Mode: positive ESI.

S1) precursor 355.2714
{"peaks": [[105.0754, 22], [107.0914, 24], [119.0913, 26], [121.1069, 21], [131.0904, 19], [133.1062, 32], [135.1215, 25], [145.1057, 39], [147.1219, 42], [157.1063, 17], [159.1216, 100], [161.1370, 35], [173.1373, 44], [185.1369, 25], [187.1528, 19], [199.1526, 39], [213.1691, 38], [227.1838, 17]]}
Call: Candidate ion formulas, none certain: C21H39O2S+ 0.15. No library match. RT = 5.0 min

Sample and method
Organism or sample type: Mus musculus
Acquired on: impact
Latitude and longitude as deposited: 32.84 N, 117.26 W
Time: day 35 post-infection
Health: Chagas disease (infected)
Material: feces
Infection phase: post
Method: LC-MS C18 positive ESI, maXis Impact
Extract: 50% methanol
Treatment: Trypanosoma cruzi infection (CL+Luc)
